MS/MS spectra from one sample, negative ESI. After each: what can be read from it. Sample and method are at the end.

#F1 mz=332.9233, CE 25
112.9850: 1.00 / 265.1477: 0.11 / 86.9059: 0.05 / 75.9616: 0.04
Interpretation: Likely inorganic or metal-containing ion. tR 18.2 min.

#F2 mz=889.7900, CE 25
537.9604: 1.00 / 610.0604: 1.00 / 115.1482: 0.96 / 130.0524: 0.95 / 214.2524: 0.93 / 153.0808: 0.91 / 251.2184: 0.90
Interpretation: Tentative composition C56H105O7-. A better scan would help confirm this. Some main peaks are unassigned, so the spectrum may be mixed. tR 18.2 min.

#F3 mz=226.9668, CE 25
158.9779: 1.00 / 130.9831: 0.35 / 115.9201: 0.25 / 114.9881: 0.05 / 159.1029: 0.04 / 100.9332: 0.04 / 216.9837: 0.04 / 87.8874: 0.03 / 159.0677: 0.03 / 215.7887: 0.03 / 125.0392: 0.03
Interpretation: Likely inorganic or metal-containing ion. tR 18.2 min.

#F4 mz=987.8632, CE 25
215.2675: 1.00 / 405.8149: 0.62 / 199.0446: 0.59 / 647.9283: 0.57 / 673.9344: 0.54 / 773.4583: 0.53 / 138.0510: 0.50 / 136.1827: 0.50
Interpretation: Tentative composition C62H115O8-. Some main peaks are unassigned, so the spectrum may be mixed. tR 18.3 min.

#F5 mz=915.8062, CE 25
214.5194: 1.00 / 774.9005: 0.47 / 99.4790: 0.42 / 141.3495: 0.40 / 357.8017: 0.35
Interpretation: Tentative composition C58H107O7-. A better scan would help confirm this. Some main peaks are unassigned, so the spectrum may be mixed. tR 18.1 min.

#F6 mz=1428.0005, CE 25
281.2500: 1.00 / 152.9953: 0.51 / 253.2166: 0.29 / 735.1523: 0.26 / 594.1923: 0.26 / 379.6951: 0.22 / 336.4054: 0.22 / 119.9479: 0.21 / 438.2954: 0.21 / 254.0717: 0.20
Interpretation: Tentative composition C79H145O17P2-. tR 18.2 min.

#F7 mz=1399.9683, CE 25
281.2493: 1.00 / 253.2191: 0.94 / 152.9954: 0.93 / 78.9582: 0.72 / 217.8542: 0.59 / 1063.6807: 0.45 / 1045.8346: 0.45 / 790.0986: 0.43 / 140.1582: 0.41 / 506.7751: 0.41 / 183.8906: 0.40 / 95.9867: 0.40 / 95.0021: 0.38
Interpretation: Tentative composition C77H141O17P2-. A better scan would help confirm this. tR 18.2 min.

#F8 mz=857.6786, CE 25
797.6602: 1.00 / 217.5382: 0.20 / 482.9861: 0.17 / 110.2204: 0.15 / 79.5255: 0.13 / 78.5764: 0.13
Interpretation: Ion formula C48H94N2O8P-; adduct and structure open. A better scan would help confirm this. tR 18.2 min.

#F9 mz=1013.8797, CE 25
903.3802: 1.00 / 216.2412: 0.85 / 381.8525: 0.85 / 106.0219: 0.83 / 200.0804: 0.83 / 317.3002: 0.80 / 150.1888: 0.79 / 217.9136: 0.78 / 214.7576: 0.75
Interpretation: Tentative composition C64H117O8-. A better scan would help confirm this. Some main peaks are unassigned, so the spectrum may be mixed. tR 18.2 min.

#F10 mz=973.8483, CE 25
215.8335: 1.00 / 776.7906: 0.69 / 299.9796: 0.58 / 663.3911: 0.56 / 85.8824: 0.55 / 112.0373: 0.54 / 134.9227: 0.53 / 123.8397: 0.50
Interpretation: Tentative composition C61H113O8-. Some main peaks are unassigned, so the spectrum may be mixed. tR 18.2 min.

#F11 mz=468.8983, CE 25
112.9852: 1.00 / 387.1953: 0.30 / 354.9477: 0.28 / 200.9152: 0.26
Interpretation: Likely inorganic or metal-containing ion. tR 18.2 min.

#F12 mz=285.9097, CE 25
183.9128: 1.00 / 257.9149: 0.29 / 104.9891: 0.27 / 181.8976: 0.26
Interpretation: Likely inorganic or metal-containing ion. tR 18.3 min.

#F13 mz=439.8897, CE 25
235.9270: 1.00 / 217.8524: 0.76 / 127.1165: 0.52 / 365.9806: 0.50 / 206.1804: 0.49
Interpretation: Likely inorganic or metal-containing ion. tR 18.2 min.

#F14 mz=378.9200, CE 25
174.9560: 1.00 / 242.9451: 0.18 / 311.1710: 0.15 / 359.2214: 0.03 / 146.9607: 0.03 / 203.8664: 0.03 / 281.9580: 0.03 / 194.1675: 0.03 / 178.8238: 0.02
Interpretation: Likely inorganic or metal-containing ion. tR 18.3 min.

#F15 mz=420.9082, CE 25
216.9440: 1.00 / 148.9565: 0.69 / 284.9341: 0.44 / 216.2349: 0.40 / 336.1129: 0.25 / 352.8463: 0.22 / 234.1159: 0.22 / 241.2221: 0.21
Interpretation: Likely inorganic or metal-containing ion. tR 18.2 min.

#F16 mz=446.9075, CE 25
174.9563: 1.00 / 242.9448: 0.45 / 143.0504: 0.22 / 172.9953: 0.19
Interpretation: Likely inorganic or metal-containing ion. tR 18.1 min.

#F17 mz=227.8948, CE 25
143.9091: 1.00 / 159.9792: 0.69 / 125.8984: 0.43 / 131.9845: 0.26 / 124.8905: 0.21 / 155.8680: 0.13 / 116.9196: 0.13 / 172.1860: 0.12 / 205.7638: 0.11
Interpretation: Likely inorganic or metal-containing ion. tR 18.2 min.

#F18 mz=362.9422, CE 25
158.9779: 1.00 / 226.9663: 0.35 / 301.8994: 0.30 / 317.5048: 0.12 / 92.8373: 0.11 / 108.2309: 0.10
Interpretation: Likely inorganic or metal-containing ion. tR 18.2 min.

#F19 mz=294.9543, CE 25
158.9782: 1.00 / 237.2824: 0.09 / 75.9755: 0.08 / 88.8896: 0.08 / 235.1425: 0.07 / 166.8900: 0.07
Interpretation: Likely inorganic or metal-containing ion. tR 18.3 min.

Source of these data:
Sample origin: Homo sapiens
Instrument: ABI Sciex 6600 TripleTOF
Sample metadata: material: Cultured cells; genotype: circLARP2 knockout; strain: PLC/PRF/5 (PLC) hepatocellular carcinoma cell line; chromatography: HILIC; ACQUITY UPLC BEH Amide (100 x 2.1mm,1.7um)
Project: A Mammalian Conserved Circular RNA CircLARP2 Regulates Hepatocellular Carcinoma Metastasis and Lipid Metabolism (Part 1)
